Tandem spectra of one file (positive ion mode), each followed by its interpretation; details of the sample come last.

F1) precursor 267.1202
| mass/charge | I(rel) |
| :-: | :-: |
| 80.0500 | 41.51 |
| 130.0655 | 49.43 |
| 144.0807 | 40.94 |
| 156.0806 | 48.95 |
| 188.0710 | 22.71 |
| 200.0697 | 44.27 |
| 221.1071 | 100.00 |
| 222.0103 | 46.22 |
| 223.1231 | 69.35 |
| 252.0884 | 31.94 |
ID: Likely calcium adduct ion: CaC12H23N2S+. Elutes at 3.2 min.

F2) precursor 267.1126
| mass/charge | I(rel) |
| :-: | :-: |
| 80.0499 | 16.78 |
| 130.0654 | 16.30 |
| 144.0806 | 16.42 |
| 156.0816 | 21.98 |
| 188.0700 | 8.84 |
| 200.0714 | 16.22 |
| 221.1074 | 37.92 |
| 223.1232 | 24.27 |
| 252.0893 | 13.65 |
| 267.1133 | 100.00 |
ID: Ion C16H15N2O2+, likely [M+H]+ of C16H14N2O2; structure open. Elutes at 3.2 min.
Peak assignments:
80.0499 C5H6N+ (loss of C11H9NO2)
130.0654 C9H8N+ (loss of C7H7NO2)
144.0806 C10H10N+ (loss of C6H5NO2)
156.0816 C11H10N+ (loss of C5H5NO2)
200.0714 C12H10NO2+ (loss of C4H5N)
221.1074 C15H13N2+ (loss of CH2O2)
223.1232 C15H15N2+ (loss of CO2)
252.0893 C15H12N2O2+•
267.1133 C16H15N2O2+ precursor
Possible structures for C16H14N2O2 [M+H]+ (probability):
O=C(O)C1Cc2c([nH]c3ccccc23)C2C=CC=CN12 (in silico), p=13%
not listed, p=87%

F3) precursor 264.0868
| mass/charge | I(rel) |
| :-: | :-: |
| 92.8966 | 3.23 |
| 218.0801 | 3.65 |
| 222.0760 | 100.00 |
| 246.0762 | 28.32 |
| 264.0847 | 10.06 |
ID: Ion C13H14NO5+, likely [M+H]+ of C13H13NO5; structure open. Elutes at 3.2 min.
Peak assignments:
222.0760 C11H12NO4+ (loss of C2H2O)
246.0762 C13H12NO4+ (loss of H2O)
264.0847 C13H14NO5+ precursor
Possible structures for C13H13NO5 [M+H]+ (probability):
CC(=O)C=C(C)Nc1cc(C(=O)O)cc(C(=O)O)c1, p=7%
4,6-dimethoxy-1-(2-oxopropyl)indole-2,3-dione, COc1cc(OC)c2c(c1)N(CC(C)=O)C(=O)C2=O, p=4%
not listed, p=89%

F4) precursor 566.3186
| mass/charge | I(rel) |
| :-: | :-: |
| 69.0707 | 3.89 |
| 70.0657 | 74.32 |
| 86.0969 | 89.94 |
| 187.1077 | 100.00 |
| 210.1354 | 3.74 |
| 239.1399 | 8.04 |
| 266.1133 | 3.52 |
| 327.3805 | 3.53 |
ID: Ion C27H44N5O8+, likely [M+H]+ of C27H43N5O8; structure open. Another ion of the same compound would help confirm this. Elutes at 3.2 min.
Peak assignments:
70.0657 C4H8N+
86.0969 C5H12N+
187.1077 C8H15N2O3+
239.1399 C12H19N2O3+

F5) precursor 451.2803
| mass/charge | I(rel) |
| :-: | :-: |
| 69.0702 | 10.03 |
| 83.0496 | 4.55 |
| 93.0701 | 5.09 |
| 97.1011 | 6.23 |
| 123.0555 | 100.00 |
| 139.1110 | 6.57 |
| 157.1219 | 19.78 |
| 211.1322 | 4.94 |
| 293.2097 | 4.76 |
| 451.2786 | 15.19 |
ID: Ion C24H39N2O6+, likely [M]+ of C24H39N2O6; structure open. Elutes at 3.3 min.
Peak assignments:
69.0702 C5H9+
83.0496 C5H7O+
93.0701 C7H9+
97.1011 C7H13+
123.0555 C6H7N2O+
157.1219 C9H17O2+
451.2786 C24H39N2O6+ precursor

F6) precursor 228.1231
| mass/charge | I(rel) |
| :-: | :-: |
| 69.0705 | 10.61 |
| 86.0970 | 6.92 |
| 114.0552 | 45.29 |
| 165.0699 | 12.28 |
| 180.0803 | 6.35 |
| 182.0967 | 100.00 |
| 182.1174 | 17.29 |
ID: Ion formula probably C11H18NO4+. Elutes at 3.3 min.

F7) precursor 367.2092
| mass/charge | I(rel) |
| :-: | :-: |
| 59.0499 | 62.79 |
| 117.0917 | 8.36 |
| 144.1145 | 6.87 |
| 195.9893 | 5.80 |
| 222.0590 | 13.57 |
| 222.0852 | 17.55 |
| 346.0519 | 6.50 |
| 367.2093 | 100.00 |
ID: Ion formula probably C18H32NaO6+. A better scan would help confirm this. Elutes at 3.3 min.
Peak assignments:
59.0499 C3H7O+
117.0917 C6H13O2+
367.2093 C18H32NaO6+ precursor

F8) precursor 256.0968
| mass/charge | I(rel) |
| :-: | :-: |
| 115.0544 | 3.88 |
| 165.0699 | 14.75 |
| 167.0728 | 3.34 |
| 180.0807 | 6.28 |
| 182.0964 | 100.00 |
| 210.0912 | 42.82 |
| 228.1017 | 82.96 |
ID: Ion C15H14NO3+, likely [M+H]+ of C15H13NO3; structure open. Elutes at 3.3 min.
Peak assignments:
165.0699 C13H9+ (loss of C2H5NO3)
180.0807 C13H10N+ (loss of C2H4O3)
182.0964 C13H12N+ (loss of C2H2O3)
210.0912 C14H12NO+ (loss of CH2O2)
228.1017 C14H14NO2+ (loss of CO)
Possible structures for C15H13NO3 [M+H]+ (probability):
O=Cc1ccc2n1C(Cc1ccccc1)C(=O)OC2, p=31%
not listed, p=69%

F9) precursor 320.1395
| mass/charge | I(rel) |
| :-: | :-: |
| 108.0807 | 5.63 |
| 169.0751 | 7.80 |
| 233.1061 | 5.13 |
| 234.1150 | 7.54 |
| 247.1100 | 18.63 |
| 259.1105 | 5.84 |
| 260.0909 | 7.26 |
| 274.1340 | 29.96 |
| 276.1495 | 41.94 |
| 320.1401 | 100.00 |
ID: Ion C19H18N3O2+, likely [M+H]+ of C19H17N3O2; structure open. Elutes at 3.3 min.
Peak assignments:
108.0807 C7H10N+
234.1150 C16H14N2+•
247.1100 C16H13N3+•
259.1105 C17H13N3+•
274.1340 C18H16N3+ (loss of CH2O2)
276.1495 C18H18N3+ (loss of CO2)
320.1401 C19H18N3O2+ precursor

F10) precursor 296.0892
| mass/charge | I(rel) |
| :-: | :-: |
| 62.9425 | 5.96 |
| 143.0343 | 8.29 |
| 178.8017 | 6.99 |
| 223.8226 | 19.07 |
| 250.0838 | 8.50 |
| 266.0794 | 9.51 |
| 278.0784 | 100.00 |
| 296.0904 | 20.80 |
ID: Ion formula probably C15H15NNaO4+. Elutes at 3.3 min.
Peak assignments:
143.0343 C6H7O4+ (loss of C9H8NNa)
250.0838 C14H13NNaO2+ (loss of CH2O2)
266.0794 C14H13NNaO3+ (loss of CH2O)
278.0784 C15H13NNaO3+ (loss of H2O)
296.0904 C15H15NNaO4+ precursor

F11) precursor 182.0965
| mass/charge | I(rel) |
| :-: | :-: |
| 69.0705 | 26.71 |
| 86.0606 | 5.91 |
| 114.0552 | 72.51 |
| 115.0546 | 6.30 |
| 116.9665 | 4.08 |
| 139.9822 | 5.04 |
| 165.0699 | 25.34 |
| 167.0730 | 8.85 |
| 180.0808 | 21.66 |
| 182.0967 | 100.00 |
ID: Ion C13H12N+, likely [M+H]+ of C13H11N; structure open. Elutes at 3.3 min.

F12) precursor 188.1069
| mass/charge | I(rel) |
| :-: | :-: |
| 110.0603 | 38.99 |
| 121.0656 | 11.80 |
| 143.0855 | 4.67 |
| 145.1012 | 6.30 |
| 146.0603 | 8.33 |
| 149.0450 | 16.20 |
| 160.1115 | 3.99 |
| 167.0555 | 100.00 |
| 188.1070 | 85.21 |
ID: Ion formula C12H14NO+; adduct and structure open. A better scan would help confirm this. Elutes at 3.3 min.

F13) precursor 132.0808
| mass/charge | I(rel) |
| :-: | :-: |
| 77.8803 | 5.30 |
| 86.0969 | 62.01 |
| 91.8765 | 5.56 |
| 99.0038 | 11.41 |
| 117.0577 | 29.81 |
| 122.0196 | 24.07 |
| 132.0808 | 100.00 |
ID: Ion formula C9H10N+; adduct and structure open. Possibly formed in the source. Elutes at 3.3 min.

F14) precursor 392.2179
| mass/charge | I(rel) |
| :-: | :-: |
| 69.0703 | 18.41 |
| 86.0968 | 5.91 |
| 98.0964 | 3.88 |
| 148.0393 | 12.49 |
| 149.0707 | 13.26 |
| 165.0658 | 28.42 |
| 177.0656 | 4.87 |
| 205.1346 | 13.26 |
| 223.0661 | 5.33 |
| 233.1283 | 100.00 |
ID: Ion formula probably C20H30N3O5+. Elutes at 3.4 min.
Peak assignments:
69.0703 C5H9+
86.0968 C5H12N+
148.0393 C8H6NO2+
149.0707 C8H9N2O+
165.0658 C8H9N2O2+
177.0656 C9H9N2O2+
205.1346 C12H17N2O+ (loss of C8H13NO4)
233.1283 C13H17N2O2+ (loss of C7H13NO3)

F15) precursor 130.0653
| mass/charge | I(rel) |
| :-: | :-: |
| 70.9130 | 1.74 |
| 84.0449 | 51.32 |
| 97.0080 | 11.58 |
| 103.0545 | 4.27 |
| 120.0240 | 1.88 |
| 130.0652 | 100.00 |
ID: Ion formula probably C9H8N+. Elutes at 3.4 min.

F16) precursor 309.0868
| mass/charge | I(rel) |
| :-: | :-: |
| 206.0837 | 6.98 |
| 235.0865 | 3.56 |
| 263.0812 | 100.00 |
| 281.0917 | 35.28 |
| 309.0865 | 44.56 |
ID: Likely Flazin, O=C(O)c1cc2c([nH]c3ccccc32)c(-c2ccc(CO)o2)n1 (C17H12N2O4, [M+H]+). Elutes at 3.5 min.
Peak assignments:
263.0812 C16H11N2O2+ (loss of CH2O2)
281.0917 C16H13N2O3+ (loss of CO)
309.0865 C17H13N2O4+ precursor
Possible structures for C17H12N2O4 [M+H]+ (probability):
Flazin, O=C(O)c1cc2c([nH]c3ccccc32)c(-c2ccc(CO)o2)n1, p=76%
not listed, p=24%

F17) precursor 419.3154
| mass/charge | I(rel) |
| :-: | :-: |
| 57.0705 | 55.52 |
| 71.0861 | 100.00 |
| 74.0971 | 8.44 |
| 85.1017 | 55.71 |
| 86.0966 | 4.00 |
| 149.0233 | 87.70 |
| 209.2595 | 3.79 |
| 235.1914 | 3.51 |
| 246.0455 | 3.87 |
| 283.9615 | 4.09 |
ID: Ion C26H43O4+, likely [M+H]+ of C26H42O4; structure open. Elutes at 3.5 min.
Peak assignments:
57.0705 C4H9+
71.0861 C5H11+
85.1017 C6H13+
149.0233 C8H5O3+
Possible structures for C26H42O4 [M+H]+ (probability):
Diisononyl phthalate, CC(C)CCCCCCOC(=O)c1ccccc1C(=O)OCCCCCCC(C)C, p=30%
Bis(3,5,5-trimethylhexyl) phthalate, CC(CCOC(=O)c1ccccc1C(=O)OCCC(C)CC(C)(C)C)CC(C)(C)C, p=5%
bis(2,4-dimethylheptyl) benzene-1,2-dicarboxylate, CCCC(C)CC(C)COC(=O)c1ccccc1C(=O)OCC(C)CC(C)CCC, p=3%
not listed, p=62%

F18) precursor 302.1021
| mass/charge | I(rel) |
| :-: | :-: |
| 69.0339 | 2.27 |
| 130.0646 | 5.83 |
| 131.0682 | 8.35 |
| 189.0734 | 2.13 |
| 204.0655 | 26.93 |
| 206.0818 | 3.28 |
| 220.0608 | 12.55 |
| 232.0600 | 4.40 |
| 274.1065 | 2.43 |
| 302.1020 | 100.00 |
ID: Ion formula probably C16H16NO5+. A better scan would help confirm this. Elutes at 3.5 min.
Peak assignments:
69.0339 C4H5O+
130.0646 C9H8N+ (loss of C7H8O5)
204.0655 C11H10NO3+ (loss of C5H6O2)
206.0818 C11H12NO3+ (loss of C5H4O2)
220.0608 C11H10NO4+ (loss of C5H6O)
232.0600 C12H10NO4+ (loss of C4H6O)
302.1020 C16H16NO5+ precursor

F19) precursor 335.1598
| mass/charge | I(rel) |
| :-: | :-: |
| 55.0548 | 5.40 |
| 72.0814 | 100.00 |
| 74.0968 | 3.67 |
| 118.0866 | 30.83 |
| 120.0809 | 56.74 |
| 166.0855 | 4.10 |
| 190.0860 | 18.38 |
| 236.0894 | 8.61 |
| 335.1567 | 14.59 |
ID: Ion formula probably C17H23N2O5+. Elutes at 3.5 min.
Peak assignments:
55.0548 C4H7+
72.0814 C4H10N+
118.0866 C5H12NO2+
120.0809 C8H10N+
190.0860 C11H12NO2+ (loss of C6H11NO3)

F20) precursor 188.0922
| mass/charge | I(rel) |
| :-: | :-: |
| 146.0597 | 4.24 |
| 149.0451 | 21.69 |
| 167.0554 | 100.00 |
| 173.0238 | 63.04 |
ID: Reads as siloxane background ion. Elutes at 3.5 min.

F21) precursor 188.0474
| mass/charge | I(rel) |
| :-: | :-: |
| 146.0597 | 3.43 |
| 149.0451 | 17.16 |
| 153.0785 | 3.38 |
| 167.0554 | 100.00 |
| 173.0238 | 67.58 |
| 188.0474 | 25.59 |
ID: Reads as siloxane background ion. Elutes at 3.5 min.

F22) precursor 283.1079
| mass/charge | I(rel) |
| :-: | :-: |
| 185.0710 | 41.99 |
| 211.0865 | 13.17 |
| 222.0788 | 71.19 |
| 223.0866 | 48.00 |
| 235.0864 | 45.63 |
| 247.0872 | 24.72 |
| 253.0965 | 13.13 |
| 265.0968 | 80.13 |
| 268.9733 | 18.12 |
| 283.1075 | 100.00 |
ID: Ion C16H15N2O3+, likely [M+H]+ of C16H14N2O3; structure open. Elutes at 3.6 min.
Peak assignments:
185.0710 C11H9N2O+ (loss of C5H6O2)
211.0865 C13H11N2O+ (loss of C3H4O2)
222.0788 C14H10N2O+•
223.0866 C14H11N2O+ (loss of C2H4O2)
235.0864 C15H11N2O+ (loss of CH4O2)
247.0872 C16H11N2O+ (loss of 2 H2O)
265.0968 C16H13N2O2+ (loss of H2O)
283.1075 C16H15N2O3+ precursor
Possible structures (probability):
O=C(CO)CCC(=O)c1nccc2c1[nH]c1ccccc12 as [M+H]+ (in silico), p=13%
3,4,5-trihydroxy-1-(9H-pyrido[3,4-b]indol-1-yl)pentan-1-one, O=C(CC(O)C(O)CO)c1nccc2c1[nH]c1ccccc12 as [M+H-H2O]+, p=7%
OCC(O)C1C=C(O)c2nccc3c4ccccc4n1c23 as [M+H]+ (in silico), p=3%
not listed, p=77%

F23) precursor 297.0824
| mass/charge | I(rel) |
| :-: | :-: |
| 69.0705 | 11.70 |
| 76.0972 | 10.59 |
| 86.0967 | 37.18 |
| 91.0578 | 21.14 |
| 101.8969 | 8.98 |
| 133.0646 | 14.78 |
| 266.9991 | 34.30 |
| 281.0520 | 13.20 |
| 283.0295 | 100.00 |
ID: Likely iron adduct ion: FeC10H25O4S+. Elutes at 3.6 min.

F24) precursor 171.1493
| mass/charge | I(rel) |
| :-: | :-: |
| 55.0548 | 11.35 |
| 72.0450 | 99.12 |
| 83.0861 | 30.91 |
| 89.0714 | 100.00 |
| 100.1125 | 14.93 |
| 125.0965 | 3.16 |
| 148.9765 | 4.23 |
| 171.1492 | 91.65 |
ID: Ion C9H19N2O+, likely [M+H]+ of C9H18N2O; structure open. Elutes at 3.6 min.
Peak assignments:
55.0548 C4H7+ (loss of C5H12N2O)
72.0450 C3H6NO+ (loss of C6H13N)
83.0861 C6H11+ (loss of C3H8N2O)
89.0714 C3H9N2O+ (loss of C6H10)
100.1125 C6H14N+ (loss of C3H5NO)
171.1492 C9H19N2O+ precursor
Possible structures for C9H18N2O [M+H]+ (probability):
3-Cyclohexyl-1,1-dimethylurea, CN(C)C(=O)NC1CCCCC1, p=28%
not listed, p=72%

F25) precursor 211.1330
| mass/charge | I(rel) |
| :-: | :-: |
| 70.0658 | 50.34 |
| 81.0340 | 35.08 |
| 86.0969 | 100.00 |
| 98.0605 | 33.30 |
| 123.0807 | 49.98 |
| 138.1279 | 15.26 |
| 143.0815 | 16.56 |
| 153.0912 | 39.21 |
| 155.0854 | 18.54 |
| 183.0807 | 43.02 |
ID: By mass alone: 143.0815 C6H11N2O2+, 138.1279 C9H16N+, 123.0807 C8H11O+, 86.0969 C5H12N+, 81.0340 C5H5O+. Commonly read as 86.0969 (leucine or isoleucine immonium), though other structures fit. Formula: undetermined. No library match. Elutes at 3.6 min.

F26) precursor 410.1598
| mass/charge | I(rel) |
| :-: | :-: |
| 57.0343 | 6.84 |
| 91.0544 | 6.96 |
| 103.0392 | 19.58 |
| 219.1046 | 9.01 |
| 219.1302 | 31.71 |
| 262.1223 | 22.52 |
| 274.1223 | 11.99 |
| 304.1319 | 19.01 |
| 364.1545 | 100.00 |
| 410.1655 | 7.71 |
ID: Ion formula probably C23H24NO6+. Elutes at 3.6 min.
Peak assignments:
57.0343 C3H5O+
91.0544 C7H7+
103.0392 C4H7O3+
262.1223 C18H16NO+ (loss of C5H8O5)
274.1223 C19H16NO+ (loss of C4H8O5)
304.1319 C17H20O5+•
364.1545 C22H22NO4+ (loss of CH2O2)
410.1655 C23H24NO6+ precursor

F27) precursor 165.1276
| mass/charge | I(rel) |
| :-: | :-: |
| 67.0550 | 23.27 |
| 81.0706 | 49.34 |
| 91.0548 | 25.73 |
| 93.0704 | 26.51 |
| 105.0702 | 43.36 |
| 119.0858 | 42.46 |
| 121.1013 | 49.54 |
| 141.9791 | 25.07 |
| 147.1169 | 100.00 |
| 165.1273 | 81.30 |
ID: Ion C11H17O+, likely [M+H]+ of C11H16O; structure open. Likely class: Organooxygen compounds. Elutes at 3.7 min.
Peak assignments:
67.0550 C5H7+ (loss of C6H10O)
81.0706 C6H9+ (loss of C5H8O)
91.0548 C7H7+ (loss of C4H10O)
93.0704 C7H9+ (loss of C4H8O)
105.0702 C8H9+ (loss of C3H8O)
119.0858 C9H11+ (loss of C2H6O)
121.1013 C9H13+ (loss of C2H4O)
147.1169 C11H15+ (loss of H2O)
165.1273 C11H17O+ precursor
Possible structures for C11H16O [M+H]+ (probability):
bicyclo[5.3.1]undec-7-en-2-one, O=C1CCCCC2=CCCC1C2, p=10%
not listed, p=90%

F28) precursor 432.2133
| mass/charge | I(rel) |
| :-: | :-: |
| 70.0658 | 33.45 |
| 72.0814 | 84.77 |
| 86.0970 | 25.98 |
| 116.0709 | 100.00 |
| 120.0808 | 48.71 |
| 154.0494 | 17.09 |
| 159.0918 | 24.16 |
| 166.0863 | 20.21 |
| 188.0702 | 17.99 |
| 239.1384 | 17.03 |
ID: Ion formula probably C22H30N3O6+. Elutes at 3.7 min.
Peak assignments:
70.0658 C4H8N+
72.0814 C4H10N+
86.0970 C5H12N+
116.0709 C5H10NO2+
120.0808 C8H10N+
154.0494 C7H8NO3+
159.0918 C10H11N2+
166.0863 C9H12NO2+
188.0702 C11H10NO2+

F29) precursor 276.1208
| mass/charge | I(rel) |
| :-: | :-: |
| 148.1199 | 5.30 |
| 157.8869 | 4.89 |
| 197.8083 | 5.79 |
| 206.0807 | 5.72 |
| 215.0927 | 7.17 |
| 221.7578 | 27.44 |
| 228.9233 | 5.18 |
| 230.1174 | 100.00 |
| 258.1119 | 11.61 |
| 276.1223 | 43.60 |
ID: Ion formula probably C13H19NNaO4+. Another ion of the same compound would help confirm this. Elutes at 3.7 min.

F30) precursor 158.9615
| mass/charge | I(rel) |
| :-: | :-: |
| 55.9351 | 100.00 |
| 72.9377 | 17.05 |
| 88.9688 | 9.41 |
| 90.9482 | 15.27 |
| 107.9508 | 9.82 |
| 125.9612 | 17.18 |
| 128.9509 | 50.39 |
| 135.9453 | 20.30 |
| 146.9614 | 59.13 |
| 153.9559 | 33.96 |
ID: Reads as inorganic or metal-containing ion. Elutes at 3.7 min.

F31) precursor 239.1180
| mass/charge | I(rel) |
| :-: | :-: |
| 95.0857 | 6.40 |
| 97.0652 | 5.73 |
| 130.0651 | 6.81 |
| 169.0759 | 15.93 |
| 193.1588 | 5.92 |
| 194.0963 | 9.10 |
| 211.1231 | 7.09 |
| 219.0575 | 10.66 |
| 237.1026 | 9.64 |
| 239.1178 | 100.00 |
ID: Ion C15H15N2O+, likely [M+H]+ of C15H14N2O; structure open. Elutes at 3.7 min.
Peak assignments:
95.0857 C7H11+ (loss of C8H4N2O)
97.0652 C6H9O+ (loss of C9H6N2)
130.0651 C9H8N+ (loss of C6H7NO)
169.0759 C11H9N2+ (loss of C4H6O)
194.0963 C14H12N+ (loss of CH3NO)
211.1231 C14H15N2+ (loss of CO)
239.1178 C15H15N2O+ precursor

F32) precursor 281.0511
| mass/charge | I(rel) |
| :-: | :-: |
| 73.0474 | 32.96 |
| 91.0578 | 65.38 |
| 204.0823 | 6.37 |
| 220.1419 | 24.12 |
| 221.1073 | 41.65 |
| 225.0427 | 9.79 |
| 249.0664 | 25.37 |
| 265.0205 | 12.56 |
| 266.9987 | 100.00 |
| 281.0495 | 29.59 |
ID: Reads as siloxane background ion. Elutes at 3.7 min.

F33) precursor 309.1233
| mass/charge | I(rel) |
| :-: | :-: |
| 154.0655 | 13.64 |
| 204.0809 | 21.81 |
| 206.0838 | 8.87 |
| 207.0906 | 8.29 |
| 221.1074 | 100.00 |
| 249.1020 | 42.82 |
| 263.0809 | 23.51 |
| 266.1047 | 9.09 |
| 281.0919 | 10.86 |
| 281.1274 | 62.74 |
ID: Ion C18H17N2O3+, likely [M+H]+ of C18H16N2O3; structure open. Elutes at 3.7 min.
Peak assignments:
154.0655 C11H8N+ (loss of C7H9NO3)
204.0809 C15H10N+ (loss of C3H7NO3)
221.1074 C15H13N2+ (loss of C3H4O3)
249.1020 C16H13N2O+ (loss of C2H4O2)
281.0919 C16H13N2O3+ (loss of C2H4)

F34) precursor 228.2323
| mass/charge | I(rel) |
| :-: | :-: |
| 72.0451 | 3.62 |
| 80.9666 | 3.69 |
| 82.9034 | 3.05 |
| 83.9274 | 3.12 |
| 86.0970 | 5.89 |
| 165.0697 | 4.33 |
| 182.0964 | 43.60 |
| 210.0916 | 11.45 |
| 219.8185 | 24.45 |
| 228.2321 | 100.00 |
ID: Ion formula probably C14H30NO+. A better scan would help confirm this. Elutes at 3.8 min.

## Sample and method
Organisms in the study include: Botrytis cinerea, Bacillus subtilis
Acquired on: Q Exactive HF
Preparation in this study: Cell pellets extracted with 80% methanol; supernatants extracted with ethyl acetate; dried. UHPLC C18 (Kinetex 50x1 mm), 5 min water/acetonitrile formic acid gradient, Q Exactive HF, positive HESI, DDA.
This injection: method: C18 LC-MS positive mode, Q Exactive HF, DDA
Data set: Botrytis-Bacillus - Interaction
Keywords: Biofilm, microbial ecology, Un-targeted Metabolomics
